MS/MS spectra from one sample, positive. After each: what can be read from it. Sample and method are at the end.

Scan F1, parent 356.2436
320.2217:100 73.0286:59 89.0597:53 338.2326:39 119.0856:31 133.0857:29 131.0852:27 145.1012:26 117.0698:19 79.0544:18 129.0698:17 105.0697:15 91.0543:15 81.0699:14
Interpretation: Ion formula probably C19H34NO5+. This scan alone may not settle the call. Confidence 0.88. Eluted at 3.1 min.
Assigned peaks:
- 73.0286: C3H5O2+
- 79.0544: C6H7+
- 81.0699: C6H9+
- 91.0543: C7H7+
- 105.0697: C8H9+
- 117.0698: C9H9+
- 119.0856: C9H11+
- 129.0698: C10H9+
- 131.0852: C10H11+
- 145.1012: C11H13+
- 320.2217: C19H30NO3+ loss of 2 H2O
- 338.2326: C19H32NO4+ loss of H2O

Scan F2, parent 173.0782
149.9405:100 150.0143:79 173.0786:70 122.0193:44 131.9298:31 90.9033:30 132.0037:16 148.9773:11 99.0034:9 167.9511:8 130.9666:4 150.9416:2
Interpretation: Ion formula probably C6H14NaO4+. This scan alone may not settle the call. Much of the strong signal is not assigned to this ion. Eluted at 3.2 min.

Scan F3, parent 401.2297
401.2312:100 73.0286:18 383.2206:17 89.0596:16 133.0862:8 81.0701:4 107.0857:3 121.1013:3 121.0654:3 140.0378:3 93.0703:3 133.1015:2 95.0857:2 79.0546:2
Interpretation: Ion formula probably C22H34NaO5+. Confidence 0.72. Eluted at 3.2 min.
Assigned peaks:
- 73.0286: C3H5O2+
- 79.0546: C6H7+
- 81.0701: C6H9+
- 93.0703: C7H9+
- 95.0857: C7H11+
- 107.0857: C8H11+
- 121.0654: C8H9O+
- 121.1013: C9H13+
- 133.1015: C10H13+
- 383.2206: C22H32NaO4+ loss of H2O
- 401.2312: precursor

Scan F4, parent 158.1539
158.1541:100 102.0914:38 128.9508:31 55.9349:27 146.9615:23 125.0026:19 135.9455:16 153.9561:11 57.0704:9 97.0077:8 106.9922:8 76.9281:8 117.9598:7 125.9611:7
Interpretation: Ion C9H20NO+, likely [M+H]+ of C9H19NO; structure open. Eluted at 3.3 min.

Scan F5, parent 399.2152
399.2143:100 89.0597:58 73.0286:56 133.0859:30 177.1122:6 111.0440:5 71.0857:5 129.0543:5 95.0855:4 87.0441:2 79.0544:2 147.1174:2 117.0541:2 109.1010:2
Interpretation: Ion formula probably C22H32NaO5+. This ion alone may not settle the call. Confidence 0.89. Eluted at 3.2 min.
Assigned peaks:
- 71.0857: C5H11+
- 73.0286: C3H5O2+
- 95.0855: C7H11+
- 111.0440: C6H7O2+
- 129.0543: C6H9O3+
- 399.2143: precursor

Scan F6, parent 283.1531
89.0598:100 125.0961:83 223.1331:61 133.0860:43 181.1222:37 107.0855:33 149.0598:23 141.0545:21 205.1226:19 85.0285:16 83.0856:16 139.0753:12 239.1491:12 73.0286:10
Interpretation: Ion formula probably C15H23O5+. Confidence 0.68. Eluted at 3.2 min.
Assigned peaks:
- 73.0286: C3H5O2+
- 83.0856: C6H11+
- 85.0285: C4H5O2+
- 89.0598: C4H9O2+
- 107.0855: C8H11+
- 125.0961: C8H13O+
- 133.0860: C6H13O3+
- 139.0753: C8H11O2+
- 141.0545: C7H9O3+
- 149.0598: C9H9O2+
- 181.1222: C11H17O2+
- 205.1226: C13H17O2+ loss of C2H6O3
- 223.1331: C13H19O3+ loss of C2H4O2

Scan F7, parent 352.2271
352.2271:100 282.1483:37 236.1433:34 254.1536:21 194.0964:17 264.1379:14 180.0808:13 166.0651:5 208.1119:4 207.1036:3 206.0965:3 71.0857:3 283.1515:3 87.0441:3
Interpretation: Ion formula probably C23H30NO2+. Confidence 0.57. Eluted at 3.2 min.
Assigned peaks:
- 71.0857: C5H11+
- 87.0441: C4H7O2+
- 166.0651: C12H8N+
- 180.0808: C13H10N+
- 194.0964: C14H12N+
- 206.0965: C15H12N+
- 208.1119: C15H14N+
- 236.1433: C17H18N+
- 254.1536: C17H20NO+ loss of C6H10O
- 264.1379: C18H18NO+ loss of C5H12O
- 282.1483: C18H20NO2+ loss of C5H10
- 352.2271: precursor

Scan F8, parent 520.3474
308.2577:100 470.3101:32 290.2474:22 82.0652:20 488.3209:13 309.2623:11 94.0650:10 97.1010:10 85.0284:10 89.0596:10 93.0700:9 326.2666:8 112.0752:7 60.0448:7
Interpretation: Ion C26H50NO9+, likely [M+H]+ of C26H49NO9; structure open. Confidence 0.75. Eluted at 3.1 min.
Assigned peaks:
- 60.0448: C2H6NO+
- 82.0652: C5H8N+
- 85.0284: C4H5O2+
- 89.0596: C4H9O2+
- 93.0700: C7H9+
- 94.0650: C6H8N+
- 97.1010: C7H13+
- 112.0752: C6H10NO+
- 308.2577: C19H34NO2+
- 470.3101: C25H44NO7+ loss of CH6O2
- 488.3209: C25H46NO8+ loss of CH4O

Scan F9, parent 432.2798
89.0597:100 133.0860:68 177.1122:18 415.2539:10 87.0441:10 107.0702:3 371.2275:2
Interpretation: [M+NH4]+ of C18H38O10, probably Nonaethylene glycol, OCCOCCOCCOCCOCCOCCOCCOCCOCCO. Likely class: Organooxygen compounds. Confidence 0.88. Eluted at 3.2 min.
Assigned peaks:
- 87.0441: C4H7O2+
- 89.0597: C4H9O2+ from *CCOCCO
- 133.0860: C6H13O3+ from *CCOCCOCCO
- 177.1122: C8H17O4+ from *CCOCCOCCOCCO
- 415.2539: C18H39O10+ loss of NH3
Candidates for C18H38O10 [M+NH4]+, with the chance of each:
- 0.88 Nonaethylene glycol, OCCOCCOCCOCCOCCOCCOCCOCCOCCO
- 0.12 not listed

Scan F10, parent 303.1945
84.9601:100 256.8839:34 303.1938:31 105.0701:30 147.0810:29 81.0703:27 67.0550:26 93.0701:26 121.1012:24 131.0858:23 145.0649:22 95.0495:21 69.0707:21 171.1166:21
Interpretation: Ion formula probably C19H27O3+. Confidence 0.88. Eluted at 3.2 min.
Assigned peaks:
- 67.0550: C5H7+
- 69.0707: C5H9+
- 81.0703: C6H9+
- 93.0701: C7H9+
- 95.0495: C6H7O+
- 105.0701: C8H9+
- 121.1012: C9H13+
- 131.0858: C10H11+
- 145.0649: C10H9O+
- 147.0810: C10H11O+
- 171.1166: C13H15+
- 303.1938: precursor

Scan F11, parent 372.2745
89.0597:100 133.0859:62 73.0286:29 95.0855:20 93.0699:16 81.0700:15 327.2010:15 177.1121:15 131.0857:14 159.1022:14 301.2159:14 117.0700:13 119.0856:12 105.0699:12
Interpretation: Ion C20H38NO5+, likely [M+NH4]+ of C20H34O5; structure open. Confidence 0.83. Eluted at 3.2 min.
Assigned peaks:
- 73.0286: C3H5O2+
- 81.0700: C6H9+
- 93.0699: C7H9+
- 95.0855: C7H11+
- 105.0699: C8H9+
- 117.0700: C9H9+
- 119.0856: C9H11+
- 131.0857: C10H11+
- 159.1022: C8H15O3+
- 301.2159: C20H29O2+ loss of H9NO3

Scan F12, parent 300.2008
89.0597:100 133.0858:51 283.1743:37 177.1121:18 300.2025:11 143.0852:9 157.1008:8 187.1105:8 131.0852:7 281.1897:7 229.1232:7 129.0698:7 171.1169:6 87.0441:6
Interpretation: [M+NH4]+ of C12H26O7, probably Hexaethylene glycol, OCCOCCOCCOCCOCCOCCO. Likely class: Organooxygen compounds. Confidence 0.86. Eluted at 3.1 min.
Assigned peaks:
- 87.0441: C4H7O2+
- 89.0597: C4H9O2+ from *CCOCCO
- 129.0698: C10H9+
- 131.0852: C10H11+
- 133.0858: C6H13O3+ from *CCOCCOCCO
- 143.0852: C11H11+
- 157.1008: C12H13+
- 283.1743: C12H27O7+ loss of NH3
- 300.2025: precursor
Candidates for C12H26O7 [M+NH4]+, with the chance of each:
- 0.86 Hexaethylene glycol, OCCOCCOCCOCCOCCOCCO
- 0.14 not listed

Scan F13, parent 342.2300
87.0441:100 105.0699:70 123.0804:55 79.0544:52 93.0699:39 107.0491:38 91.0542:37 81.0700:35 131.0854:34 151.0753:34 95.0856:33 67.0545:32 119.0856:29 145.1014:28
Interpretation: Small ions: 131.0854 C10H11+, 123.0804 C8H11O+, 119.0856 C9H11+, 107.0491 C7H7O+, 105.0699 C8H9+, 95.0856 C7H11+, 93.0699 C7H9+, 91.0542 C7H7+, 87.0441 C4H7O2+, 81.0700 C6H9+, 79.0544 C6H7+, 67.0545 C5H7+. Formula candidates: C17H33N3O2P+ 0.10. Eluted at 3.2 min.

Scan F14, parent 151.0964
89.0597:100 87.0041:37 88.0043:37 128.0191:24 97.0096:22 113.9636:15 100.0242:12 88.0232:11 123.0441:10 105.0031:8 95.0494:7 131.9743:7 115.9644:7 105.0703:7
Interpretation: [M+H]+ of C6H14O4, probably Triethylene glycol, OCCOCCOCCO. Much of the strong signal is not assigned to this ion. Eluted at 3.1 min.

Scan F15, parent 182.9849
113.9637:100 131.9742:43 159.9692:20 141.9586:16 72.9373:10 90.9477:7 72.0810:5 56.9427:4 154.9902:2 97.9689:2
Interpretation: Reads as inorganic or metal-containing ion. Confidence 0.80. Eluted at 3.1 min.

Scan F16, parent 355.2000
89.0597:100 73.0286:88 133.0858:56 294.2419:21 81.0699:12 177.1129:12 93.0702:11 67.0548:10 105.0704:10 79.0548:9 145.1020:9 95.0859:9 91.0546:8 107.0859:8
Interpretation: Small ions: 133.0858 C6H13O3+, 107.0859 C8H11+, 105.0704 C8H9+, 95.0859 C7H11+, 93.0702 C7H9+, 91.0546 C7H7+, 89.0597 C4H9O2+, 81.0699 C6H9+, 79.0548 C6H7+, 73.0286 C3H5O2+, 67.0548 C5H7+. Eluted at 3.2 min.

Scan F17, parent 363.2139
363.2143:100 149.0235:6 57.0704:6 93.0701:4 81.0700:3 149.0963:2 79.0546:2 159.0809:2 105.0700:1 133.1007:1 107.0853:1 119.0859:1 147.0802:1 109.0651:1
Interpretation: Small ions: 149.0963 C10H13O+, 133.1007 C10H13+, 119.0859 C9H11+, 109.0651 C7H9O+, 107.0853 C8H11+, 105.0700 C8H9+, 93.0701 C7H9+, 81.0700 C6H9+, 79.0546 C6H7+, 57.0704 C4H9+. Formula candidates: C19H32NaO5+ 0.09. Eluted at 3.3 min.

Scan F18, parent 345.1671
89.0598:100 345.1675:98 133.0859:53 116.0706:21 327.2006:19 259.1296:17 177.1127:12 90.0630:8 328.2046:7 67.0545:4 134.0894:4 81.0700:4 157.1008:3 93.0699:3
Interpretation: Ion formula probably C18H26NaO5+. This ion alone may not settle the call. Confidence 0.89. Eluted at 3.3 min.
Assigned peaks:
- 67.0545: C5H7+
- 259.1296: C14H20NaO3+ loss of C4H6O2
- 345.1675: precursor

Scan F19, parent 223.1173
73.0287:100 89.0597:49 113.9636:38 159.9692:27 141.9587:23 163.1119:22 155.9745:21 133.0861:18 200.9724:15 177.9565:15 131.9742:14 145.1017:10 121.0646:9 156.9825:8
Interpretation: Ion C9H19O6+, likely [M+H]+ of C9H18O6; structure open. Much of the strong signal is not assigned to this ion. Eluted at 3.1 min.

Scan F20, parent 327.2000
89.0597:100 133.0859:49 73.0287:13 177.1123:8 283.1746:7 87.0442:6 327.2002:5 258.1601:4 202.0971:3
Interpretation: [M+H]+ of C14H30O8, probably heptaethylene glycol, OCCOCCOCCOCCOCCOCCOCCO. Likely class: Organooxygen compounds. Confidence 0.74. Eluted at 3.2 min.
Assigned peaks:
- 73.0287: C3H5O2+
- 87.0442: C4H7O2+
- 89.0597: C4H9O2+ from *CCOCCO
- 133.0859: C6H13O3+ from *CCOCCOCCO
- 177.1123: C8H17O4+ from *CCOCCOCCOCCO
- 283.1746: C12H27O7+ loss of C2H4O
- 327.2002: precursor
Candidates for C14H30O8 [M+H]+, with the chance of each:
- 0.74 heptaethylene glycol, OCCOCCOCCOCCOCCOCCOCCO
- 0.26 not listed

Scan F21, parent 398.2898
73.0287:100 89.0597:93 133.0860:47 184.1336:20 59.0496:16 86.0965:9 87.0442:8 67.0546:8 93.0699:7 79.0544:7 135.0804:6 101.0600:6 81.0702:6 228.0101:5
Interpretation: Ion formula C22H40NO5+; adduct and structure open. This scan alone may not settle the call. Confidence 0.96. Eluted at 3.1 min.
Assigned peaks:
- 59.0496: C3H7O+
- 67.0546: C5H7+
- 73.0287: C3H5O2+
- 79.0544: C6H7+
- 81.0702: C6H9+
- 87.0442: C4H7O2+
- 93.0699: C7H9+
- 101.0600: C5H9O2+
- 135.0804: C9H11O+
- 184.1336: C10H18NO2+

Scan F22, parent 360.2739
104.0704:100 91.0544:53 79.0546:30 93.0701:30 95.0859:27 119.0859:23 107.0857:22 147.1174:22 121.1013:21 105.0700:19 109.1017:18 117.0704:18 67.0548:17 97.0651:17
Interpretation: Ion formula probably C19H38NO5+. Confidence 0.85. Eluted at 3.1 min.
Assigned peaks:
- 67.0548: C5H7+
- 79.0546: C6H7+
- 91.0544: C7H7+
- 93.0701: C7H9+
- 95.0859: C7H11+
- 97.0651: C6H9O+
- 104.0704: C4H10NO2+
- 105.0700: C8H9+
- 107.0857: C8H11+
- 109.1017: C8H13+
- 117.0704: C9H9+
- 119.0859: C9H11+
- 121.1013: C9H13+
- 147.1174: C11H15+

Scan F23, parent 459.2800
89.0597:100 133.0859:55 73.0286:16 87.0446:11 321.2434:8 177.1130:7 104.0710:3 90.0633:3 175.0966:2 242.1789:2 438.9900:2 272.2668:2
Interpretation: [M+H]+ of C20H42O11; best candidate, uncertain: decaethylene glycol, OCCOCCOCCOCCOCCOCCOCCOCCOCCOCCO. Likely class: Organooxygen compounds. Confidence 0.66. Eluted at 3.2 min.
Assigned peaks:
- 73.0286: C3H5O2+
- 87.0446: C4H7O2+
- 89.0597: C4H9O2+
- 133.0859: C6H13O3+
- 177.1130: C8H17O4+
Candidates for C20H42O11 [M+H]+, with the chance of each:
- 0.66 decaethylene glycol, OCCOCCOCCOCCOCCOCCOCCOCCOCCOCCO
- 0.34 not listed

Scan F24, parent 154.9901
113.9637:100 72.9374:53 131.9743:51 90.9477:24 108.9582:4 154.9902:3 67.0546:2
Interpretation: Reads as inorganic or metal-containing ion. Confidence 0.80. Eluted at 3.3 min.

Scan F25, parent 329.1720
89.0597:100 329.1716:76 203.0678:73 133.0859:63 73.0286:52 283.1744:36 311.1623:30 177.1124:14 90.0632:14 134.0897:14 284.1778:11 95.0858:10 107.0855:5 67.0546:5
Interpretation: Ion formula probably C18H26NaO4+. This scan alone may not settle the call. Confidence 0.76. Eluted at 3.1 min.
Assigned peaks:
- 67.0546: C5H7+
- 73.0286: C3H5O2+
- 95.0858: C7H11+
- 107.0855: C8H11+
- 203.0678: C10H12NaO3+
- 311.1623: C18H24NaO3+ loss of H2O
- 329.1716: precursor

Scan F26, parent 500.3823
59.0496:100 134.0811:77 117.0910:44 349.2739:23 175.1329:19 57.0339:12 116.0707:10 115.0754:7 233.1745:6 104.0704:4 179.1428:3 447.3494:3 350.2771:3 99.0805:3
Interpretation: Small ions: 134.0811 C5H12NO3+, 117.0910 C6H13O2+, 116.0707 C5H10NO2+, 115.0754 C6H11O2+, 59.0496 C3H7O+, 57.0339 C3H5O+. Formula candidates: C30H50N3O3+ 0.48. Eluted at 3.3 min.

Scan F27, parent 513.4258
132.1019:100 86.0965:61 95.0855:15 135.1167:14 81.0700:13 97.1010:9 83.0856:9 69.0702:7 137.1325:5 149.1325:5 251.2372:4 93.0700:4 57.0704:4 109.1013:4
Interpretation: Ion C29H57N2O5+, likely [M+H]+ of C29H56N2O5; structure open. Likely class: Carboxylic acids and derivatives. Confidence 0.82. Eluted at 3.2 min.
Assigned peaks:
- 57.0704: C4H9+
- 69.0702: C5H9+
- 81.0700: C6H9+
- 83.0856: C6H11+
- 86.0965: C5H12N+
- 93.0700: C7H9+
- 95.0855: C7H11+
- 97.1010: C7H13+
- 132.1019: C6H14NO2+
- 135.1167: C10H15+
- 137.1325: C10H17+
- 149.1325: C11H17+
- 251.2372: C17H31O+

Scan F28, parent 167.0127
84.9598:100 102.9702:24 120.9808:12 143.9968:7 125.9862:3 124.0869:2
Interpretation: Reads as inorganic or metal-containing ion. Confidence 0.80. Eluted at 3.1 min.

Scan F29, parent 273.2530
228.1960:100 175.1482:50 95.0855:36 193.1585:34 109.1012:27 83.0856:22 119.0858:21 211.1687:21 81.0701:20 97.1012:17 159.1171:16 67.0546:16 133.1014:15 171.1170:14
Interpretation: Losses from the precursor: C2H7N to 228.1960. Small ions: 97.1012 C7H13+, 83.0856 C6H11+, 67.0546 C5H7+. Formula candidates: C15H33N2O2+ 0.14. Eluted at 3.3 min.

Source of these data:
Source given for the study: environmental samples
Acquired on: Q Exactive
Preparation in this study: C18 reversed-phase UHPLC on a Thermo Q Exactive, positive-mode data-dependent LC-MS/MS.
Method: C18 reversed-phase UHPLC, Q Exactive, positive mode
Study: EMP 500 Metabolomics
Keywords: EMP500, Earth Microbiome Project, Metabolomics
